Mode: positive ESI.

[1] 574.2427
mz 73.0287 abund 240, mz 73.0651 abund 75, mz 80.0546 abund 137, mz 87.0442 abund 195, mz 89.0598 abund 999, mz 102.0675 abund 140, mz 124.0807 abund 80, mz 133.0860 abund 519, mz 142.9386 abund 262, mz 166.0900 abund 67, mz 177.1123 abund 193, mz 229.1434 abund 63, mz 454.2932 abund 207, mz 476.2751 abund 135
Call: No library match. No confident formula. By mass alone: 89.0598 C4H9O2+, 87.0442 C4H7O2+, 73.0651 C4H9O+, 73.0287 C3H5O2+. Possible markers: 89.0598 (polyethylene glycol unit). Elutes at 4.3 min.

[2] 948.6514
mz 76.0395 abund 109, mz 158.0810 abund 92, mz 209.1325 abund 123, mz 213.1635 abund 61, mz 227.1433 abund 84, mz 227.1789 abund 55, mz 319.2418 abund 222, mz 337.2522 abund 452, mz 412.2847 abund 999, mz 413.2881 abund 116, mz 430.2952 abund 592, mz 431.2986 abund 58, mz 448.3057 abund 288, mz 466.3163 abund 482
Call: [2M+NH4]+ of C26H43NO6; probably glycocholic acid, CC(CCC(=O)NCC(=O)O)C1CCC2C3C(O)CC4CC(O)CCC4(C)C3CC(O)C12C or a near isomer. Another ion of the same compound would help confirm this. Elutes at 4.5 min.
Peak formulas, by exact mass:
76.0395 C2H6NO2+
158.0810 C7H12NO3+
209.1325 C16H17+
213.1635 C16H21+
227.1433 C16H19O+
227.1789 C17H23+
319.2418 C24H31+
337.2522 C24H33O+
412.2847 C26H38NO3+
430.2952 C26H40NO4+
448.3057 C26H42NO5+
466.3163 C26H44NO6+

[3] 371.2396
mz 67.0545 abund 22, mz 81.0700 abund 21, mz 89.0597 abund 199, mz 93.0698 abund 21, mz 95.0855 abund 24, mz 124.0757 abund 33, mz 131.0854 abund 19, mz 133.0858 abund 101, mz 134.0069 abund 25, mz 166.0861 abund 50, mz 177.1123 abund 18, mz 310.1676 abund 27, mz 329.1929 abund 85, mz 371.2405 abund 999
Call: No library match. No confident formula. Precursor loses C3H6 to 329.1929. By mass alone: 131.0854 C10H11+, 124.0757 C7H10NO+, 95.0855 C7H11+, 93.0698 C7H9+, 89.0597 C4H9O2+, 81.0700 C6H9+, 67.0545 C5H7+. Possible markers: 89.0597 (polyethylene glycol unit). Elutes at 4.7 min.

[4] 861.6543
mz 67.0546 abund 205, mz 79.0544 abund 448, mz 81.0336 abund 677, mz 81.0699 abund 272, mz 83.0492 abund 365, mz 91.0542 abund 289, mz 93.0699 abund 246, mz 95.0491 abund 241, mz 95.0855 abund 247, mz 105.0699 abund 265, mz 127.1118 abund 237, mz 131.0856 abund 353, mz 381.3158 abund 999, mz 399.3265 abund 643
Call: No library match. No confident formula. By mass alone: 131.0856 C10H11+, 127.1118 C8H15O+, 105.0699 C8H9+, 95.0855 C7H11+, 95.0491 C6H7O+, 93.0699 C7H9+, 91.0542 C7H7+, 83.0492 C5H7O+, 81.0699 C6H9+, 81.0336 C5H5O+, 79.0544 C6H7+, 67.0546 C5H7+. Possible markers: 91.0542 (benzyl or tropylium). Elutes at 4.9 min.

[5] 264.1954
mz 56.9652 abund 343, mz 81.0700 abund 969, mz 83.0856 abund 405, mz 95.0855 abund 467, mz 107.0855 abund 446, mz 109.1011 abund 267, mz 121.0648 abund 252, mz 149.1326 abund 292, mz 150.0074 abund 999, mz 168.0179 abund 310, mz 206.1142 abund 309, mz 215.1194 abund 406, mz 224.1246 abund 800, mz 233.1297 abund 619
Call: Best ion formula, uncertain: C16H26NO2+. Elutes at 5.0 min.
Peak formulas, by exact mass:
81.0700 C6H9+ loss of C10H17NO2
83.0856 C6H11+ loss of C10H15NO2
95.0855 C7H11+ loss of C9H15NO2
107.0855 C8H11+ loss of C8H15NO2
109.1011 C8H13+ loss of C8H13NO2
121.0648 C8H9O+ loss of C8H17NO
149.1326 C11H17+ loss of C5H9NO2

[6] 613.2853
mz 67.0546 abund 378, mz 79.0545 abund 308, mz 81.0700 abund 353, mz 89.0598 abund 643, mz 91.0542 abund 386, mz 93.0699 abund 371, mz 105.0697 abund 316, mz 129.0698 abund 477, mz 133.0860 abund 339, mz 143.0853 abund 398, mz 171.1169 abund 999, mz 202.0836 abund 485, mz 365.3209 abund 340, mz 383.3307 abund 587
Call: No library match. Tentative formulas, best first: C30H45O13+, score 0.79. Top candidate: [M+H]+ of C30H44O13. If C30H45O13+: main product ions: 171.1169 C13H15+, 143.0853 C11H11+, 129.0698 C10H9+, 105.0697 C8H9+, 93.0699 C7H9+, 91.0542 C7H7+, 89.0598 C4H9O2+, 81.0700 C6H9+, 79.0545 C6H7+, 67.0546 C5H7+. Elutes at 5.0 min.

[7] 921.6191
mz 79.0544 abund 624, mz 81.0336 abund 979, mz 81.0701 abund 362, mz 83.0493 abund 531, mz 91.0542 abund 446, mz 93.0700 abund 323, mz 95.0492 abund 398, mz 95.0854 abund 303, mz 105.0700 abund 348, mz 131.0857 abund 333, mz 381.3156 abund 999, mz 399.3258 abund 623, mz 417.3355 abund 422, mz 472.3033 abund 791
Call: Best ion formula, uncertain: C52H86N2NaO10+. Another ion of the same compound would help confirm this. Elutes at 5.0 min.
Peak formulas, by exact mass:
79.0544 C6H7+
81.0336 C5H5O+
81.0701 C6H9+
83.0493 C5H7O+
91.0542 C7H7+
93.0700 C7H9+
95.0492 C6H7O+
95.0854 C7H11+
105.0700 C8H9+
131.0857 C10H11+
381.3156 C27H41O+
399.3258 C27H43O2+
472.3033 C26H43NNaO5+

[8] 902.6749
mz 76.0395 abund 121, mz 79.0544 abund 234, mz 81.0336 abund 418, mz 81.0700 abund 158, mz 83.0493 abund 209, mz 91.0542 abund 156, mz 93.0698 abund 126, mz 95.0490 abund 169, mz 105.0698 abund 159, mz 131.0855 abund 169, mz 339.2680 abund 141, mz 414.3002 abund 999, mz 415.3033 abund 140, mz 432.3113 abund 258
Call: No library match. No confident formula. By mass alone: 131.0855 C10H11+, 105.0698 C8H9+, 95.0490 C6H7O+, 93.0698 C7H9+, 91.0542 C7H7+, 83.0493 C5H7O+, 81.0700 C6H9+, 81.0336 C5H5O+, 79.0544 C6H7+, 76.0395 C2H6NO2+. Possible markers: 91.0542 (benzyl or tropylium). Elutes at 5.0 min.

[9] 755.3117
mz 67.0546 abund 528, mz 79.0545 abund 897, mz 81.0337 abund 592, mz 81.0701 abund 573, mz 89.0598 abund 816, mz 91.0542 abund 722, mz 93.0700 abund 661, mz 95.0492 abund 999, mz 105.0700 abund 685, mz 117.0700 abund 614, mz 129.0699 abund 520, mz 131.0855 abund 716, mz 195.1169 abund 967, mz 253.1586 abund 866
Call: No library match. Tentative formulas, best first: C36H51O17+, score 0.83. Top candidate: [M+H]+ of C36H50O17. If C36H51O17+: main product ions: 253.1586 C18H21O+, 195.1169 C15H15+, 131.0855 C10H11+, 129.0699 C10H9+, 117.0700 C9H9+, 105.0700 C8H9+, 95.0492 C6H7O+, 93.0700 C7H9+, 91.0542 C7H7+, 89.0598 C4H9O2+, 81.0701 C6H9+, 81.0337 C5H5O+, 79.0545 C6H7+, 67.0546 C5H7+. Elutes at 5.2 min.

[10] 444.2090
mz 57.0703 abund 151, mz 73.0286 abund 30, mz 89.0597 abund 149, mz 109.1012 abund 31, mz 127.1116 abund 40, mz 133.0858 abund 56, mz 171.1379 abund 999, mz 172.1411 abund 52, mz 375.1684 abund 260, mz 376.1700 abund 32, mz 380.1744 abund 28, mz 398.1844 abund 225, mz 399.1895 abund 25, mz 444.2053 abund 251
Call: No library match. No confident formula. By mass alone: 171.1379 C10H19O2+, 89.0597 C4H9O2+, 57.0703 C4H9+. Elutes at 5.3 min.

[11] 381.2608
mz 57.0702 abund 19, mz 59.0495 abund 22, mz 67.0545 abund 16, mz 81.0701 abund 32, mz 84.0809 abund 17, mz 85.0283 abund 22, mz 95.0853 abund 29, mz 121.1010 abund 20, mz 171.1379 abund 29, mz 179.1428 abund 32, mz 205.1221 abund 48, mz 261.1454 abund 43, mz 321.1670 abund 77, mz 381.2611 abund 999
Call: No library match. No confident formula. By mass alone: 171.1379 C10H19O2+, 121.1010 C9H13+, 95.0853 C7H11+, 85.0283 C4H5O2+, 84.0809 C5H10N+, 81.0701 C6H9+, 67.0545 C5H7+, 59.0495 C3H7O+, 57.0702 C4H9+. Possible markers: 84.0809 (lysine or pipecolate immonium). Elutes at 5.4 min.

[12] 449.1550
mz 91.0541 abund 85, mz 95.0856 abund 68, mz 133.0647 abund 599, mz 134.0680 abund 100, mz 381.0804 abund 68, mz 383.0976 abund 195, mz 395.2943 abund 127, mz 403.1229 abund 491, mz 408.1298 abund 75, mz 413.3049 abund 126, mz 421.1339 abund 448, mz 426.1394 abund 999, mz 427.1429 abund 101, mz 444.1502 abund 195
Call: Best ion formula, uncertain: C19H31KNaO8+. Another ion of the same compound would help confirm this. Much of the strong signal is not assigned to this ion. Elutes at 5.4 min.

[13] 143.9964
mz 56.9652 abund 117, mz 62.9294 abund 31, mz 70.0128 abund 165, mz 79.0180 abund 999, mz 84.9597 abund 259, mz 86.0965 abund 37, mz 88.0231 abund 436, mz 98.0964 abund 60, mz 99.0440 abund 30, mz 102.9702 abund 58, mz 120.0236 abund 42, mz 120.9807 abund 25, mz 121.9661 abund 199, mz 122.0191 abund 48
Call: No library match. No confident formula. By mass alone: 79.0180 C5H3O+. Elutes at 5.5 min.

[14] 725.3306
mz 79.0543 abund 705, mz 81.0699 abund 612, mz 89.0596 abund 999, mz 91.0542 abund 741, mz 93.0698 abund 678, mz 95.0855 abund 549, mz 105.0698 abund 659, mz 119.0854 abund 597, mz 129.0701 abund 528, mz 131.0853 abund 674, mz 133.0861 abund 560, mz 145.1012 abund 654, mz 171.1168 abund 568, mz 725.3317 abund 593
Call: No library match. Tentative formulas, best first: C43H49O10+, score 0.45. By mass alone: 171.1168 C13H15+, 145.1012 C11H13+, 131.0853 C10H11+, 129.0701 C10H9+, 119.0854 C9H11+, 105.0698 C8H9+, 95.0855 C7H11+, 93.0698 C7H9+, 91.0542 C7H7+, 89.0596 C4H9O2+, 81.0699 C6H9+, 79.0543 C6H7+. Possible markers: 91.0542 (benzyl or tropylium), 89.0596 (polyethylene glycol unit). Elutes at 5.6 min.

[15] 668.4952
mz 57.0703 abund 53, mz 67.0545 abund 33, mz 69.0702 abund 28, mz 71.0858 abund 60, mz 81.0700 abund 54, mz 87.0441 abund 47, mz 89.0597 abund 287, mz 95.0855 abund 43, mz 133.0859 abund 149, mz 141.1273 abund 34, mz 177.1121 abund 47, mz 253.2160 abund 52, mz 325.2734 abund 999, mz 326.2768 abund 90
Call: C34H70NO11+; most likely C34H66O11 as [M+NH4]+. No structure assigned. Elutes at 7.0 min.
Peak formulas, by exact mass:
57.0703 C4H9+
71.0858 C5H11+
81.0700 C6H9+
87.0441 C4H7O2+
89.0597 C4H9O2+
95.0855 C7H11+
177.1121 C8H17O4+
253.2160 C16H29O2+
325.2734 C20H37O3+

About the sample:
Species: Homo sapiens
Mass spectrometer: Q Exactive
Study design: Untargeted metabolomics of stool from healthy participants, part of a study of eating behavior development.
Clinical group: healthy
Material: stool
Method: C18 RP-UHPLC, Q Exactive, positive mode
Extract: ethanol-water (9:1)
Title: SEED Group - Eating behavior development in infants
Keywords: Metabolomics
Repository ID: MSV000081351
